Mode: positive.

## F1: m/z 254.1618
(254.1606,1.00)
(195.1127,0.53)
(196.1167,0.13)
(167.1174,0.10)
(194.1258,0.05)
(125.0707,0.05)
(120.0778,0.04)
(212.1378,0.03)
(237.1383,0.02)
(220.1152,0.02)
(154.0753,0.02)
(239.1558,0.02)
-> [M+H]+ of C11H19N5O2; a weak lead is Verpacamide A, NC(N)=NCCCC1NC(=O)C2CCCN2C1=O or something close to it. Estimated probability 0.67. Retention 0.6 min.
Peak formulas, by exact mass: 125.0707 C6H9N2O+ (C5H11N3O lost); 167.1174 C9H15N2O+ (C2H5N3O lost); 195.1127 C10H15N2O2+ (CH5N3 lost); 212.1378 C10H18N3O2+ (CH2N2 lost); 254.1606 C11H20N5O2+ (precursor)
Structure candidates for C11H19N5O2 [M+H]+, most likely first: Verpacamide A, NC(N)=NCCCC1NC(=O)C2CCCN2C1=O 0.67; other 0.33

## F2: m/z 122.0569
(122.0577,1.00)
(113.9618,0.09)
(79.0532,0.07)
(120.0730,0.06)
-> Best ion formula, uncertain: C5H9NNaO+. This ion alone may not settle the call. Retention 0.6 min.

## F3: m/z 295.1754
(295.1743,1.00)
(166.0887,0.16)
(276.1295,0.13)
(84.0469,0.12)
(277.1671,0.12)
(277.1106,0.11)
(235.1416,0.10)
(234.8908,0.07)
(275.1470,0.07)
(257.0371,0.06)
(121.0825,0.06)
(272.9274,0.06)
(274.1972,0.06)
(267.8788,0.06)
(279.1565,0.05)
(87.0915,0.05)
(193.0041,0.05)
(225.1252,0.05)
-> By mass alone: 87.0915 C4H11N2+. No confident formula. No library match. Retention 1.6 min.

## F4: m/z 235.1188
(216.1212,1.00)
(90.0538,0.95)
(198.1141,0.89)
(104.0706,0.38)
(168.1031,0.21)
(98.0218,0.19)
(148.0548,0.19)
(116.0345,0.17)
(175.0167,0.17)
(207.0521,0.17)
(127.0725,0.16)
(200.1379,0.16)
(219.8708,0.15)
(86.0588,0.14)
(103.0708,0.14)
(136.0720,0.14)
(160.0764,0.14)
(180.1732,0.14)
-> By mass alone: 104.0706 C4H10NO2+, 90.0538 C3H8NO2+, 86.0588 C4H8NO+. No confident formula. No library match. Retention 1.9 min.

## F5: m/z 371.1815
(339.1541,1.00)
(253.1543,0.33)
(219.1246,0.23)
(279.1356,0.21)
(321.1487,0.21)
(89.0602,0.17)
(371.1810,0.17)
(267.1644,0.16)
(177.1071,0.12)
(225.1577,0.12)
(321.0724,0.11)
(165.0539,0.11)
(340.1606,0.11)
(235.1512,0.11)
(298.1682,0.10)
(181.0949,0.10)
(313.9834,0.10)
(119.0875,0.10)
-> Neutral losses: CH4O to 339.1541. By mass alone: 89.0602 C4H9O2+. Often a marker: 89.0602 (polyethylene glycol unit); isomers are possible. No confident formula. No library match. Retention 2.3 min.

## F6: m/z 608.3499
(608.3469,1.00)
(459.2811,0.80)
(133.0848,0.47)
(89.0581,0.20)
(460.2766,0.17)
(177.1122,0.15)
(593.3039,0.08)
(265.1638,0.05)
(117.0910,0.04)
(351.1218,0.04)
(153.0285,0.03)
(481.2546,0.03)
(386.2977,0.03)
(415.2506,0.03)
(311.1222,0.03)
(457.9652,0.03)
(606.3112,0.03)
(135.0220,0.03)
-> By mass alone: 117.0910 C6H13O2+, 89.0581 C4H9O2+. Often a marker: 89.0581 (polyethylene glycol unit); isomers are possible. No confident formula. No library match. Retention 2.7 min.

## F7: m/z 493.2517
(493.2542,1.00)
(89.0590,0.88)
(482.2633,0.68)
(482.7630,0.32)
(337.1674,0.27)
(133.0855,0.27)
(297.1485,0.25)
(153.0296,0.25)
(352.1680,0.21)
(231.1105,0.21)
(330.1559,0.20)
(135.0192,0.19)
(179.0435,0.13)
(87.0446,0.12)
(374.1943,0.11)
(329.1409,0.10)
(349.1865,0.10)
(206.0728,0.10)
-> By mass alone: 89.0590 C4H9O2+, 87.0446 C4H7O2+. Often a marker: 89.0590 (polyethylene glycol unit); isomers are possible. No confident formula. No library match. Retention 3.0 min.

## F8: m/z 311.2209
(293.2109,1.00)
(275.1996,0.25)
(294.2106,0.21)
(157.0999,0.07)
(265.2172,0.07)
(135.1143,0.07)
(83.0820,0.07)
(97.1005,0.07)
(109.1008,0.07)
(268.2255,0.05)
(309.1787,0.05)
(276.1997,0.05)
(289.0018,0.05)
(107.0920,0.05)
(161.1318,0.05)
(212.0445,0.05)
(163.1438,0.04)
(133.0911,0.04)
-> Likely formula C18H30O4 ([M+H]+, ion C18H31O4+). Estimated probability 0.86. Retention 4.0 min.
Peak formulas, by exact mass: 97.1005 C7H13+; 109.1008 C8H13+; 157.0999 C12H13+ (C6H18O4 lost); 161.1318 C12H17+ (C6H14O4 lost); 275.1996 C18H27O2+ (2 H2O lost); 293.2109 C18H29O3+ (H2O lost)

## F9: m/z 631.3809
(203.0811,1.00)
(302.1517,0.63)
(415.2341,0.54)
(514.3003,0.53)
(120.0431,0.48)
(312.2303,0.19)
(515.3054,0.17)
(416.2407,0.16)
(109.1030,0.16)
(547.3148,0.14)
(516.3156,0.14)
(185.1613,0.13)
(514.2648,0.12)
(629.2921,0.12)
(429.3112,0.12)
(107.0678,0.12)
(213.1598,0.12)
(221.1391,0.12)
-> No confident formula. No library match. Retention 4.3 min.

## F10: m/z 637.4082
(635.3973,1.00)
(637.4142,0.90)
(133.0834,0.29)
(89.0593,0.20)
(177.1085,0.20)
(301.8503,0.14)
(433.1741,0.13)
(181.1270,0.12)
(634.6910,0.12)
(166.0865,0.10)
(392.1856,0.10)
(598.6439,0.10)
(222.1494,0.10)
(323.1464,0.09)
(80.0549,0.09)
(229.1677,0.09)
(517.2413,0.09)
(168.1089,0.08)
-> By mass alone: 166.0865 C9H12NO2+, 89.0593 C4H9O2+. Often a marker: 89.0593 (polyethylene glycol unit); isomers are possible. No confident formula. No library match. Retention 4.4 min.

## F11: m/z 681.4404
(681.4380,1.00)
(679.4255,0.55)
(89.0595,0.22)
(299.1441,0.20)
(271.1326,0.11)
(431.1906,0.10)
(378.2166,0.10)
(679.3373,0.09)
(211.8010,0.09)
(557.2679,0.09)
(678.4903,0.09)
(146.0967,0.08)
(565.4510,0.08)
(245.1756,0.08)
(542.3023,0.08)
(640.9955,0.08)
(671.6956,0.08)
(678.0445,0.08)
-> By mass alone: 146.0967 C10H12N+, 89.0595 C4H9O2+. Often a marker: 89.0595 (polyethylene glycol unit); isomers are possible. No confident formula. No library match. Retention 4.4 min.

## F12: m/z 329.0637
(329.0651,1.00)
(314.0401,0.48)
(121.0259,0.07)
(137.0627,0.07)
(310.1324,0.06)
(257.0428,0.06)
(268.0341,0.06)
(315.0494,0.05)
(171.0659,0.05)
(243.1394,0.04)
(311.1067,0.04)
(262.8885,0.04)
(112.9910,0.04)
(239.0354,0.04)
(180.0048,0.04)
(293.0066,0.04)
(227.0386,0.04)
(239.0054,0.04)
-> Best ion formula, uncertain: C17H13O7+. A better scan would help confirm this. Estimated probability 0.80. Retention 4.7 min.
Peak formulas, by exact mass: 257.0428 C14H9O5+ (C3H4O2 lost); 268.0341 C15H8O5+•; 314.0401 C16H10O7+•; 315.0494 C16H11O7+ (CH2 lost); 329.0651 C17H13O7+ (precursor)

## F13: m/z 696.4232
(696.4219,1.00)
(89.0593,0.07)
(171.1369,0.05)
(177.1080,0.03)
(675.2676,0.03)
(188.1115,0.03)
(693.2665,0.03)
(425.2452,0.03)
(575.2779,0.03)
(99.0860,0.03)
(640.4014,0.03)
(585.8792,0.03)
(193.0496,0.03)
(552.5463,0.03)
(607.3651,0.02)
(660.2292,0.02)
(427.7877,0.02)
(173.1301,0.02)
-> By mass alone: 89.0593 C4H9O2+. Often a marker: 89.0593 (polyethylene glycol unit); isomers are possible. No confident formula. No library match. Retention 5.0 min.

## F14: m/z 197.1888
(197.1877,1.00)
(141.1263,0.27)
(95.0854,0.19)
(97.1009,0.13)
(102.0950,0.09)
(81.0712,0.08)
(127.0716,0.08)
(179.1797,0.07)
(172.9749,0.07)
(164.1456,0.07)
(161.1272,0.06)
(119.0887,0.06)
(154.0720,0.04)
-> Best ion formula, uncertain: C13H25O+. Estimated probability 0.89. Retention 5.4 min.
Peak formulas, by exact mass: 95.0854 C7H11+ (C6H14O lost); 97.1009 C7H13+ (C6H12O lost); 141.1263 C9H17O+ (C4H8 lost); 179.1797 C13H23+ (H2O lost); 197.1877 C13H25O+ (precursor)
Structure candidates for C13H24O [M+H]+, most likely first: 6-methyl-2-(2-methylpropyl)-3-prop-1-en-2-yloxane, C=C(C)C1CCC(C)OC1CC(C)C 0.14; trideca-4,7-dien-2-ol, CCCCCC=CCC=CCC(C)O 0.09; other 0.77

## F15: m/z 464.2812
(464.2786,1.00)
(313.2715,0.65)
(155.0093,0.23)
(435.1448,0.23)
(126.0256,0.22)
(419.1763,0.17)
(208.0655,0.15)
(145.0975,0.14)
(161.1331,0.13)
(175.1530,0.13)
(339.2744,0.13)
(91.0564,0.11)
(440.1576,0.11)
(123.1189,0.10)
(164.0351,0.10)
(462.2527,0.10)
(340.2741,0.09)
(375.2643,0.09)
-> No confident formula. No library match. Retention 5.5 min.

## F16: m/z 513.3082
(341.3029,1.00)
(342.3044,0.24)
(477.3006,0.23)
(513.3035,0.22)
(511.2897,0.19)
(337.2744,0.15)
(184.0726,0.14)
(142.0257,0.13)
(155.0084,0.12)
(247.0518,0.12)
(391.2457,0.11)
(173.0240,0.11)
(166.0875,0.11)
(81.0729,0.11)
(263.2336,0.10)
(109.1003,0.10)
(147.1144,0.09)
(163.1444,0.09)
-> Neutral losses: C6H8O6 to 337.2744. By mass alone: 109.1003 C8H13+. No confident formula. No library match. Retention 6.0 min.

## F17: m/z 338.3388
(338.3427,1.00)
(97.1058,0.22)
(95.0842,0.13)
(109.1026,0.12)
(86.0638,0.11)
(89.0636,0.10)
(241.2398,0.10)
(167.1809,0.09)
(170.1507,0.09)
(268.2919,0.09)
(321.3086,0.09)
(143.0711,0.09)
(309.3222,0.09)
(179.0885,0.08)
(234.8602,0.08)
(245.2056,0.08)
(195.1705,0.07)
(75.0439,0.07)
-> Best ion formula, uncertain: C22H44NO+. A better scan would help confirm this. Retention 7.7 min.

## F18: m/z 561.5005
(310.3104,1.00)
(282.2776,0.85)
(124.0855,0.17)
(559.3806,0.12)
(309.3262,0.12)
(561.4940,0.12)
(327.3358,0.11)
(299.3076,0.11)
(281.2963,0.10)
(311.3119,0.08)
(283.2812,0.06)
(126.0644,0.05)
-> Formula candidates: C35H65N2O3+ (score 0.15, explains 47%). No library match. Retention 9.1 min.

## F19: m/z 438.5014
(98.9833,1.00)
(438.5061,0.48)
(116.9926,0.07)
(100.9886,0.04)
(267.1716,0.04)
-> Reads as inorganic or metal-containing ion. Estimated probability 0.80. Retention 9.4 min.

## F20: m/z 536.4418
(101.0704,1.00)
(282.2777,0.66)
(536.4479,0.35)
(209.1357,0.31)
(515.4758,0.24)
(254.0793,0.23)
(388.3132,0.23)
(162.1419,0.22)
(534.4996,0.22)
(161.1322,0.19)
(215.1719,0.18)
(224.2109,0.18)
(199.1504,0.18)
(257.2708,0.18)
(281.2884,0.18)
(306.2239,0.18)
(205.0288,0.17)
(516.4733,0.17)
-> By mass alone: 161.1322 C12H17+, 101.0704 C4H9N2O+. No confident formula. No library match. Retention 9.6 min.

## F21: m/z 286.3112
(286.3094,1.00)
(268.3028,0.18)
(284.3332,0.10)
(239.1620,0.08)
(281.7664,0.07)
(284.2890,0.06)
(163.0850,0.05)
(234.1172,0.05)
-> Best ion formula, uncertain: C18H40NO+. Retention 9.7 min.

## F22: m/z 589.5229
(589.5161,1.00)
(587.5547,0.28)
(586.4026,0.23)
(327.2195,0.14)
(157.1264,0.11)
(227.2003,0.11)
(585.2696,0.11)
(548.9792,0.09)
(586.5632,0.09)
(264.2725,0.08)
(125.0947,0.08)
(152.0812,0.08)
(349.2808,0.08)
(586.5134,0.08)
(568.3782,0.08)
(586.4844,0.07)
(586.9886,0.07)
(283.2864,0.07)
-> Best ion formula, uncertain: C38H69O4+. A better scan would help confirm this. Retention 10.0 min.

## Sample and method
Sample origin: Homo sapiens
Instrument: maXis impact HD
Study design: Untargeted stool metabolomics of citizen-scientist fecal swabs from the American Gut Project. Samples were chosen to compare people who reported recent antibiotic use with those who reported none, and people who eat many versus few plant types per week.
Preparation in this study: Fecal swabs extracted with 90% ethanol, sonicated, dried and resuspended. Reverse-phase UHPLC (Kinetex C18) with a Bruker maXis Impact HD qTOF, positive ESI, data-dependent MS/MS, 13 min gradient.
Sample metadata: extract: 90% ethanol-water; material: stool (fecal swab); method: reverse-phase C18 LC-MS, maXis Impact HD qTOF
Project: American Gut Phase 1 - Metabolomics
Keywords: human, stool, fecal, metabolome
MassIVE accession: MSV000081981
